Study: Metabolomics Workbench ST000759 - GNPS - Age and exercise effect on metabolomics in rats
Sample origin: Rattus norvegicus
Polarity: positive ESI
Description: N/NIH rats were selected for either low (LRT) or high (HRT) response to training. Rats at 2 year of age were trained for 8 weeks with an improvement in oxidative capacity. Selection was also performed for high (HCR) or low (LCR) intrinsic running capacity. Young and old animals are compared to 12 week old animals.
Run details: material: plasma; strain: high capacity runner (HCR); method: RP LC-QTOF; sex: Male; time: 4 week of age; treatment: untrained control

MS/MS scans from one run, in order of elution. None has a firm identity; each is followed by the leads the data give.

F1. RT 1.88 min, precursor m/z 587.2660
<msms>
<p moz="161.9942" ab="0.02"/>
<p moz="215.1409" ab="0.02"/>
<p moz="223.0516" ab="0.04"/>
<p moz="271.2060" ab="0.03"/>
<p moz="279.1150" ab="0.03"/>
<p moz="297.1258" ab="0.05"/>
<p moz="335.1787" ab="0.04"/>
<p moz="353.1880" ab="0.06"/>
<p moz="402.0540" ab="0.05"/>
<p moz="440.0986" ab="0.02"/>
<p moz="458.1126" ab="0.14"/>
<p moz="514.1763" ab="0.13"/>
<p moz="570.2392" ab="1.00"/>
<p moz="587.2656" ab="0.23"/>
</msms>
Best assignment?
Tentative composition C36H35N4O4+. (p = 0.68).
Fragment ions: 223.0516 = C13H7N2O2+; 458.1126 = C28H16N3O4+; 514.1763 = C32H24N3O4+ (C4H11N lost); 570.2392 = C36H32N3O4+ (NH3 lost); 587.2656 = precursor

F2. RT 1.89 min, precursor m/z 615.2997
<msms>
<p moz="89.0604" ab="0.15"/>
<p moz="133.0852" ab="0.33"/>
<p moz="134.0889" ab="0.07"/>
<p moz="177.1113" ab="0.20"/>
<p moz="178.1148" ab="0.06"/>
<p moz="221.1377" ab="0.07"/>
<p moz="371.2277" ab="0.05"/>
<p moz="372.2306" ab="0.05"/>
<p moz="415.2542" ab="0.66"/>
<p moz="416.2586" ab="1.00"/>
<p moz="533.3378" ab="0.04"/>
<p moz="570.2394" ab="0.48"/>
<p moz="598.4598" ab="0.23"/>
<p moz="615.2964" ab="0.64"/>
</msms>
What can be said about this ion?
Precursor loses C2H7N to 570.2394. Low-mass fragments fit 89.0604 C4H9O2+.

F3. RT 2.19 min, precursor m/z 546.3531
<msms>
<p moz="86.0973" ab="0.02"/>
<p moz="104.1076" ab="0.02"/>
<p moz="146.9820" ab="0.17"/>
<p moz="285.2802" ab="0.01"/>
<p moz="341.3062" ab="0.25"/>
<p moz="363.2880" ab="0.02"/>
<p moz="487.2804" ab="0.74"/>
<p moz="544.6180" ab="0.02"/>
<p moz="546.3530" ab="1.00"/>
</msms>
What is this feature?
Probably LPC 18:0, C26H54NO7P, as [M+Na]+. (p = 0.74).
Fragment ions: 146.9820 = C2H5NaO4P+; 341.3062 = C21H41O3+; 487.2804 = C23H45NaO7P+ (C3H9N lost); 546.3530 = precursor

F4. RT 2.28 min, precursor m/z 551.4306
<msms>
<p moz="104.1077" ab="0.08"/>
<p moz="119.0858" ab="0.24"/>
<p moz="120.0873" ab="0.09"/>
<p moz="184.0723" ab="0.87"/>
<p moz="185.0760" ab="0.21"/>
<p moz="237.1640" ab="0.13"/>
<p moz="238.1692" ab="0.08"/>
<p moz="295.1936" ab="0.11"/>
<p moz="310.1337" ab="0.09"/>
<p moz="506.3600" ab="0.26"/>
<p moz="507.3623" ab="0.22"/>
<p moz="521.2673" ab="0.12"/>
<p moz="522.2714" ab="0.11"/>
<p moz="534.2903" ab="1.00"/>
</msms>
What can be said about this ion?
Low-mass fragments fit 119.0858 C9H11+, 104.1077 C5H14NO+.

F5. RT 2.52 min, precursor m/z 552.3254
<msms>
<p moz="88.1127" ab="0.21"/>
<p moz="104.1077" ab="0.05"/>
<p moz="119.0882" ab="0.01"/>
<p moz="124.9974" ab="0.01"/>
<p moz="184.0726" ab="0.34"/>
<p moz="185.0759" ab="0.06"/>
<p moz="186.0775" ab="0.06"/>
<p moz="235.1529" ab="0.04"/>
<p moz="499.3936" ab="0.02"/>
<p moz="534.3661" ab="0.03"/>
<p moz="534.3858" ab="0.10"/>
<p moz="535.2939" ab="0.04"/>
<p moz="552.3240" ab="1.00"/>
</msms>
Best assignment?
Low-mass fragments fit 104.1077 C5H14NO+, 88.1127 C5H14N+.

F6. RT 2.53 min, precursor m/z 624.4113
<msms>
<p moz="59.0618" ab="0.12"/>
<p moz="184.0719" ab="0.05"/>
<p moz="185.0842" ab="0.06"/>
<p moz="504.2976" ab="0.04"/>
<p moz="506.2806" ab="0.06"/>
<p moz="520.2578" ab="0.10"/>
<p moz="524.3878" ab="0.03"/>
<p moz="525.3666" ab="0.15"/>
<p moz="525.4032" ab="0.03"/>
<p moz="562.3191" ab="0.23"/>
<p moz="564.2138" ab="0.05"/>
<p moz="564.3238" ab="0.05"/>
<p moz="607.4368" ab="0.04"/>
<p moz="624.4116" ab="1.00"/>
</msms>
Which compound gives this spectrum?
No annotation.

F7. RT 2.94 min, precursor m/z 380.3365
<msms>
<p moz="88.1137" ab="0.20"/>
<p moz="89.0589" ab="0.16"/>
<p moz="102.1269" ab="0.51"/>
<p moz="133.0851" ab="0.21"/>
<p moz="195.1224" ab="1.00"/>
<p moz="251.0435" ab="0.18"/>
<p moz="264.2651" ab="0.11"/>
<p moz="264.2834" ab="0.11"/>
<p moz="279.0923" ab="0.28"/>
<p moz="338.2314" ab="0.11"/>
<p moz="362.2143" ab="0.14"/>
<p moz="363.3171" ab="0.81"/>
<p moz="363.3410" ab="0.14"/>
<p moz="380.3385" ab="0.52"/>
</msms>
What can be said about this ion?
Low-mass fragments fit 102.1269 C6H16N+, 89.0589 C4H9O2+.

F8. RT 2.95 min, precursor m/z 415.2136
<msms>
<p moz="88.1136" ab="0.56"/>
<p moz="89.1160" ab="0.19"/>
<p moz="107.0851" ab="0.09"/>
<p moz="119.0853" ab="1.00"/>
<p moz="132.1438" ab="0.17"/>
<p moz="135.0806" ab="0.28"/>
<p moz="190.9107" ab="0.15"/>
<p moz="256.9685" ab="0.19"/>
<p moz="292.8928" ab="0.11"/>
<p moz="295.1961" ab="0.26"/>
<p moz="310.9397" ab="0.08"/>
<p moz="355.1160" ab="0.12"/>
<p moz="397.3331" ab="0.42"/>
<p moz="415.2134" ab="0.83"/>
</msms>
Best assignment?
Tentative composition C24H31O6+.

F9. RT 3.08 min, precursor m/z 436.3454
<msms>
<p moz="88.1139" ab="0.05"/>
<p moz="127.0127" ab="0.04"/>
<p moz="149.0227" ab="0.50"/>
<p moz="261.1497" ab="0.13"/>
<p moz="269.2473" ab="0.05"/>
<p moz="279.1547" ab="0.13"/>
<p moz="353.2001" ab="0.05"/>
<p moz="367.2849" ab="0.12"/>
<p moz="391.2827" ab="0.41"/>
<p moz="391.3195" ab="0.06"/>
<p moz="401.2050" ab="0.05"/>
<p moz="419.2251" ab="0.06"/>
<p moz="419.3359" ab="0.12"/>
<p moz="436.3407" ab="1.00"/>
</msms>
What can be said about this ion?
Tentative composition C26H46NO4+. A better scan would help confirm this. (p = 0.53).
Candidates for C26H42O4 [M+NH4]+, with the chance of each: Diisononyl phthalate, CC(C)CCCCCCOC(=O)c1ccccc1C(=O)OCCCCCCC(C)C, p=10%; not listed, p=90%
Fragment ions: 149.0227 = C8H5O3+; 269.2473 = C17H33O2+; 367.2849 = C22H39O4+ (C4H7N lost); 391.2827 = C24H39O4+ (C2H7N lost); 391.3195 = C25H43O3+ (CH3NO lost); 436.3407 = precursor

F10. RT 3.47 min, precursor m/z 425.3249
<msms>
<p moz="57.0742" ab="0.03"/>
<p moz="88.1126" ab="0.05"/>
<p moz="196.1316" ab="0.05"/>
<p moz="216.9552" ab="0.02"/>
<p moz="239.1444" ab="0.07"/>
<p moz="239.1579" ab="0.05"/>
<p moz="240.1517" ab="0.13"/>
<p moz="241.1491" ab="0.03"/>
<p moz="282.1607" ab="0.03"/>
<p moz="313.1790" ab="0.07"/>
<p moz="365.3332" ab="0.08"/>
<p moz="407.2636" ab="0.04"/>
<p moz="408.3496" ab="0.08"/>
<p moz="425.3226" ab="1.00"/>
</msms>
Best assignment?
The ion is C23H46NaO5+. This ion alone may not settle the call.

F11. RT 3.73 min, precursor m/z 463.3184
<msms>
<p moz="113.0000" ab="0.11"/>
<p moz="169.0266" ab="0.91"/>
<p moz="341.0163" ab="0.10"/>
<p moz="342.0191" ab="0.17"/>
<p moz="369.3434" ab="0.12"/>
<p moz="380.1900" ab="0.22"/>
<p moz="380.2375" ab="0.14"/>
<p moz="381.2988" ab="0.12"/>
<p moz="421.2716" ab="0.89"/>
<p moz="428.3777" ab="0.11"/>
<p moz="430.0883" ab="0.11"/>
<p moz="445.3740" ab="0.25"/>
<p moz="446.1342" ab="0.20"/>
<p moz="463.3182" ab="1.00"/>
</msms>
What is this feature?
Precursor loses C3H6 to 421.2716. Ranked ion formulas (unconfirmed): C24H48O6P+, score 0.45.

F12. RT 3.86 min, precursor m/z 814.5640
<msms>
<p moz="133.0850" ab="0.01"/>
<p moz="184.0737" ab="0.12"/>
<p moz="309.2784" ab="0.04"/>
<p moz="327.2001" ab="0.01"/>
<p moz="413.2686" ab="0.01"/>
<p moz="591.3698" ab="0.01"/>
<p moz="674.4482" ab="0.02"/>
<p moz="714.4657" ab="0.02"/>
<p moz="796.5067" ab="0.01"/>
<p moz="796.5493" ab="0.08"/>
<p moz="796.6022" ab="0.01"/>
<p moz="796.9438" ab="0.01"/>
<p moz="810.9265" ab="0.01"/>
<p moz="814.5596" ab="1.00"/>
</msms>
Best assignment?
Likely formula C44H80NO10P ([M+H]+, ion C44H81NO10P+). (p = 0.76).
Fragment ions: 184.0737 = C5H15NO4P+; 309.2784 = C20H37O2+; 591.3698 = C30H56O9P+; 674.4482 = C36H67O9P+•; 714.4657 = C38H69NO9P+; 796.5493 = C44H79NO9P+ (H2O lost); 814.5596 = precursor

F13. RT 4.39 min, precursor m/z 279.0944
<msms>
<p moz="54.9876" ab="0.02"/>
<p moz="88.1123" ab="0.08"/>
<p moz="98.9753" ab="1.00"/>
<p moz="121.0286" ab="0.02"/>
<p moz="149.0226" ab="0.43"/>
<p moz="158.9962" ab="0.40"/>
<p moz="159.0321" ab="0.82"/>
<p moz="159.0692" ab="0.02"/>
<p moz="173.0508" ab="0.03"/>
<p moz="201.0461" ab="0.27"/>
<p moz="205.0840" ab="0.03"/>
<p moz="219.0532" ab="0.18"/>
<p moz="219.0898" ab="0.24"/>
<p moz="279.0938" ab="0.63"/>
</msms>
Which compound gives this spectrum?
Likely metal adduct ion. (p = 0.62)

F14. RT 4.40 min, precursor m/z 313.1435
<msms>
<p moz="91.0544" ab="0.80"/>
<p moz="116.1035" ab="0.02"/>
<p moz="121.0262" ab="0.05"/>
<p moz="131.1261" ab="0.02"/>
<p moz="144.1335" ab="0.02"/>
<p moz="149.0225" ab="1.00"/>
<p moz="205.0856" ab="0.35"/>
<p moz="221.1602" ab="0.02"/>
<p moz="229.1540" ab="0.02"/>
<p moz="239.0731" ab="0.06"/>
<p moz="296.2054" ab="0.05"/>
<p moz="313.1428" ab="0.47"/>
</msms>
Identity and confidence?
[M+H]+ of C19H20O4; probably Benzyl butyl phthalate, CCCCOC(=O)c1ccccc1C(=O)OCc1ccccc1 or a near isomer. Likely class: Benzene and substituted derivatives. (p = 0.81).
Candidates for C19H20O4 [M+H]+, with the chance of each: Benzyl butyl phthalate, CCCCOC(=O)c1ccccc1C(=O)OCc1ccccc1, p=45%; not listed, p=55%
Fragment ions: 91.0544 = C7H7+; 149.0225 = C8H5O3+; 205.0856 = C12H13O3+; 313.1428 = precursor

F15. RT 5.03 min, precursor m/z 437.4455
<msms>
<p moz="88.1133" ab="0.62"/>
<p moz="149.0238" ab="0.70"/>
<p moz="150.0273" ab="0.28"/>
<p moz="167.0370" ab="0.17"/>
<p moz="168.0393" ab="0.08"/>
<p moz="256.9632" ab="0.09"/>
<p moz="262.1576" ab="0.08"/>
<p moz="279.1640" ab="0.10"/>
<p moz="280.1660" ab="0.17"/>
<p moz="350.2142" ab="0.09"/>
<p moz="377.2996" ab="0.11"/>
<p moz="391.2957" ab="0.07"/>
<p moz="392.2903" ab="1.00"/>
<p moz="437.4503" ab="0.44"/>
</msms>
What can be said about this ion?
Low-mass fragments fit 88.1133 C5H14N+.

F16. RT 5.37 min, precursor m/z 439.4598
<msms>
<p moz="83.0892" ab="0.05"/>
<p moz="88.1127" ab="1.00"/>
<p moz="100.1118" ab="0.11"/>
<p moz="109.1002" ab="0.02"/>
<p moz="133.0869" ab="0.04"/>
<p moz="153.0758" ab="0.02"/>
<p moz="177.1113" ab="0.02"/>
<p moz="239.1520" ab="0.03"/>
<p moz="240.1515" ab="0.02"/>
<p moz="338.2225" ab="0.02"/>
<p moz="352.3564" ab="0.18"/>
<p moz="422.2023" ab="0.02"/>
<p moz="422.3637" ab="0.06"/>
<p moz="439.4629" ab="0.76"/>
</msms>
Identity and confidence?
Tentative composition C28H59N2O+. (p = 0.77).
Fragment ions: 88.1127 = C5H14N+; 100.1118 = C6H14N+; 352.3564 = C23H46NO+ (C5H13N lost); 439.4629 = precursor

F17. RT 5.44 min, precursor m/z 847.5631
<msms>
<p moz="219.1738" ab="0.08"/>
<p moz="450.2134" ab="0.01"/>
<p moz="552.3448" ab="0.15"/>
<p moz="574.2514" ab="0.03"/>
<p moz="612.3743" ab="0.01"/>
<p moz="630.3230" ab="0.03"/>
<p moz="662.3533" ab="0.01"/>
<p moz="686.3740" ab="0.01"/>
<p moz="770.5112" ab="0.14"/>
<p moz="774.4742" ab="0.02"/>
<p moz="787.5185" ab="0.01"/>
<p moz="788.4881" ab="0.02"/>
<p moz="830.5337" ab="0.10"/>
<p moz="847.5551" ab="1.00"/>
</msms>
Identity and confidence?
Precursor loses NH3 to 830.5337, C3H9N to 788.4881.

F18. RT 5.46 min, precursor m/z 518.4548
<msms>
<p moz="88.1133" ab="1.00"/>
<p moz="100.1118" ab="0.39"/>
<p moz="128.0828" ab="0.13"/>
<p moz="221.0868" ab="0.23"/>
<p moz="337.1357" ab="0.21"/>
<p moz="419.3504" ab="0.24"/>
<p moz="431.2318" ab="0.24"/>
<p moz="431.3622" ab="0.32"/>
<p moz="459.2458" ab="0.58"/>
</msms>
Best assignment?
Low-mass fragments fit 100.1118 C6H14N+, 88.1133 C5H14N+.

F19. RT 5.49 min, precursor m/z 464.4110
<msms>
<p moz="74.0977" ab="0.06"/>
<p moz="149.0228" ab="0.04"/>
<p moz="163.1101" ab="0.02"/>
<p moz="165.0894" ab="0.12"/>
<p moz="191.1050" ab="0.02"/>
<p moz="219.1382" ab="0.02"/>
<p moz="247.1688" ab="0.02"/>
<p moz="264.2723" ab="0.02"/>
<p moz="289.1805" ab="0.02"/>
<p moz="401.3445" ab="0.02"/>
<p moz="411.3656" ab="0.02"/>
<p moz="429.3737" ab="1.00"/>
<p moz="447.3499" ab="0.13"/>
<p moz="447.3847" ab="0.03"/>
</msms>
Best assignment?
Tentative composition C29H54NO3+. This ion alone may not settle the call. (p = 0.59).
Fragment ions: 429.3737 = C29H49O2+ (H2O + NH3 lost)

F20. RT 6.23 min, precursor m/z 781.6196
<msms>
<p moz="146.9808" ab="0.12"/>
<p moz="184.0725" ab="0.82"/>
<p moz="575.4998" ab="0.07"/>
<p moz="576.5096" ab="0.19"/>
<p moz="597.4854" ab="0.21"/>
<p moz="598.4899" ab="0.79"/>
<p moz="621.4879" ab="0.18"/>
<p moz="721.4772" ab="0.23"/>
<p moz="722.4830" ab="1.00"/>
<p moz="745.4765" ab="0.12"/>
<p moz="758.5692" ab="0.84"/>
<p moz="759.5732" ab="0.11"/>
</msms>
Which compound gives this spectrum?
The ion is C45H86N2O6P+.

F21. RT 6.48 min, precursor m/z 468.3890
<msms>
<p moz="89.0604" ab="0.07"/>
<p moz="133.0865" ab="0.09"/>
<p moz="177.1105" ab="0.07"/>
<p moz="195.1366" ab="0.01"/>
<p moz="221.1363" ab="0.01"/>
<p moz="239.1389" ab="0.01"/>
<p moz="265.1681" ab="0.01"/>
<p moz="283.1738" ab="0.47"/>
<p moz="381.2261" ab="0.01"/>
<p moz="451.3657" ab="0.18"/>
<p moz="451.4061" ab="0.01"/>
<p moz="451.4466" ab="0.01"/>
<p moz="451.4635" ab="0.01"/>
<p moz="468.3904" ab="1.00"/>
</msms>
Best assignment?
[M+NH4]+ of C24H50O7; a weak lead is Hexaethylene glycol monododecyl ether, CCCCCCCCCCCCOCCOCCOCCOCCOCCOCCO or something close to it. (p = 0.51).
Candidates for C24H50O7 [M+NH4]+, with the chance of each: Hexaethylene glycol monododecyl ether, CCCCCCCCCCCCOCCOCCOCCOCCOCCOCCO, p=27%; CCCCCCCCCCC(C)OCCOCCOCCOCCOCCOCCO (in silico), p=4%; CCCCCCCC(CCCC)OCCOCCOCCOCCOCCOCCO, p=3%; not listed, p=66%
Fragment ions: 283.1738 = C12H27O7+; 451.3657 = C24H51O7+ (NH3 lost); 468.3904 = precursor

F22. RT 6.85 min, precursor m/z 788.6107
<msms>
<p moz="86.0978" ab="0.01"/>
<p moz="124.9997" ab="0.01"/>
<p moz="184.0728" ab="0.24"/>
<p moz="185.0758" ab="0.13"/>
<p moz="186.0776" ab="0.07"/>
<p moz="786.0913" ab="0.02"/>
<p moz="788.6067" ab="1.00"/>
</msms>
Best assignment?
The ion is C44H85NO8P+. What was isolated is the M+2 isotope of that ion. (p = 0.96)

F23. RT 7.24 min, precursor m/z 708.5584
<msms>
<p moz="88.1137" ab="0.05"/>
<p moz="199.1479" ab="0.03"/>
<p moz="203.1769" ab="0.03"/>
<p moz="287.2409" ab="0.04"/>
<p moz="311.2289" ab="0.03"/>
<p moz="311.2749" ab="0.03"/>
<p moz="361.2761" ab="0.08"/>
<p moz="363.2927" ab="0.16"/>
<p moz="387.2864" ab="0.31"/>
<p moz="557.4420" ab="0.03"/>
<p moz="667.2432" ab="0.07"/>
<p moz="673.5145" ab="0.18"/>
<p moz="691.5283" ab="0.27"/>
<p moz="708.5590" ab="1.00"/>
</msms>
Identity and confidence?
The ion is C45H74NO5+. (p = 0.93).
Fragment ions: 199.1479 = C15H19+; 311.2749 = C23H35+; 363.2927 = C26H37N+•; 557.4420 = C35H59NO4+•; 673.5145 = C45H69O4+ (H2O + NH3 lost); 691.5283 = C45H71O5+ (NH3 lost); 708.5590 = precursor

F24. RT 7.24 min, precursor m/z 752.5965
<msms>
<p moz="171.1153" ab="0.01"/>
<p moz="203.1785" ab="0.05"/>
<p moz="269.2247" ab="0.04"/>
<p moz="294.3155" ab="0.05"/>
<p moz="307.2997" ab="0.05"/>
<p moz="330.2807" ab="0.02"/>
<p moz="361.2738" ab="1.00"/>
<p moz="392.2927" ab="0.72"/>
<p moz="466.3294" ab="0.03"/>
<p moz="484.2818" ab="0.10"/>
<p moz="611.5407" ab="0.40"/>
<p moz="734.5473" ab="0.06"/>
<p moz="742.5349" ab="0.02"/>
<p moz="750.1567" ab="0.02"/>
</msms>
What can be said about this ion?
Ranked ion formulas (unconfirmed): C44H83NO6P+, score 0.61. Assuming C44H83NO6P+: fragment formulas: 611.5407 C41H71O3+, 484.2818 C25H43NO6P+, 361.2738 C23H37O3+, 307.2997 C21H39O+, 294.3155 C20H40N+, 269.2247 C20H29+, 203.1785 C15H23+.

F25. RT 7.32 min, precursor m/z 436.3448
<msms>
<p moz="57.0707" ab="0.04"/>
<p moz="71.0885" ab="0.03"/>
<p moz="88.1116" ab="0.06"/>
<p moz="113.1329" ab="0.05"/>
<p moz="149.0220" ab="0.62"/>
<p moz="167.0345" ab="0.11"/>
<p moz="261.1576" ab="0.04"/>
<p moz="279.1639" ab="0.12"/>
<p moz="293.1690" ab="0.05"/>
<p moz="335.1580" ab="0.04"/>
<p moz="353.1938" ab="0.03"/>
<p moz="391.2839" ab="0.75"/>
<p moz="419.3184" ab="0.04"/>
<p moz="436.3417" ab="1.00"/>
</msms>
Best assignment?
Precursor loses C2H7N to 391.2839. Low-mass fragments fit 113.1329 C8H17+, 88.1116 C5H14N+, 57.0707 C4H9+.

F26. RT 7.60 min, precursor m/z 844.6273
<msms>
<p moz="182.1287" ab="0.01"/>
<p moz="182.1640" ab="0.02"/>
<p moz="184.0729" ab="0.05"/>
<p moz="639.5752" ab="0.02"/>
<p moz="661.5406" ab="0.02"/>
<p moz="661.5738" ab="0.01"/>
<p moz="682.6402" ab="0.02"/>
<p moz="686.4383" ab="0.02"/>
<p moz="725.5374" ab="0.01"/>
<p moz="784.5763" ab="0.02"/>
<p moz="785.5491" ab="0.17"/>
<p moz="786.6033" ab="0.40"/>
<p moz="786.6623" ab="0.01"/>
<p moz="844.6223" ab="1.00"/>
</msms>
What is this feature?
Tentative composition C48H88NNaO7P+. A better scan would help confirm this.

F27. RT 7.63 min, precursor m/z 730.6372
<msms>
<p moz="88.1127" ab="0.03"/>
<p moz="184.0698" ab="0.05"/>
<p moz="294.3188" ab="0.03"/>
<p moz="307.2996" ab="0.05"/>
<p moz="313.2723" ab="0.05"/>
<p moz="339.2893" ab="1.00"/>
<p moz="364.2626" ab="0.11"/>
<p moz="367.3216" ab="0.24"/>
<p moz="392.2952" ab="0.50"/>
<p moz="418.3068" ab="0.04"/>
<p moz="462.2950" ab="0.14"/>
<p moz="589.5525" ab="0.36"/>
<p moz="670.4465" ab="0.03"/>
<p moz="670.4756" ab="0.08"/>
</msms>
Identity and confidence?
Ranked ion formulas (unconfirmed): C46H84NO5+, score 0.71. Top candidate: [M+NH4]+ of C46H80O5. Assuming C46H84NO5+: fragment formulas: 589.5525 C39H73O3+, 392.2952 C27H38NO+, 367.3216 C23H43O3+, 364.2626 C25H34NO+, 339.2893 C21H39O3+, 313.2723 C19H37O3+, 307.2996 C21H39O+.

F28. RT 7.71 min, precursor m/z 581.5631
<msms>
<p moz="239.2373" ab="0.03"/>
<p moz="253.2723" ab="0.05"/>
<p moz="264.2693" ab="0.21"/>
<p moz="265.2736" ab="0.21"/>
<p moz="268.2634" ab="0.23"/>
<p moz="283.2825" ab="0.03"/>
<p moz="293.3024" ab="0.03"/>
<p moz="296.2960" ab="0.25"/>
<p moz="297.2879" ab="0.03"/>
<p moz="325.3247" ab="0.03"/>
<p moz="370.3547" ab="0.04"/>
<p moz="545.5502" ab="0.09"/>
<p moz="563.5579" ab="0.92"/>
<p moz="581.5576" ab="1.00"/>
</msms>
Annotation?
The ion is C36H73N2O3+.

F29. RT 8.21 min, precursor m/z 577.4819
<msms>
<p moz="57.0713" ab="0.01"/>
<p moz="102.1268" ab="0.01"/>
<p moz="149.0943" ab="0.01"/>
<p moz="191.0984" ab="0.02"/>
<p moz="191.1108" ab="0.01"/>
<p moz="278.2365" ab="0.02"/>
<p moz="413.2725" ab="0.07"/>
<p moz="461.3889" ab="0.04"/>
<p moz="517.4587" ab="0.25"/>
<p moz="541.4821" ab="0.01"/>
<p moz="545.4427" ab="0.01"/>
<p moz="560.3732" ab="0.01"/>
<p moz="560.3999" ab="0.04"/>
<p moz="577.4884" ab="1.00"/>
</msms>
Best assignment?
Precursor loses C2H4O2 to 517.4587. Low-mass fragments fit 102.1268 C6H16N+.
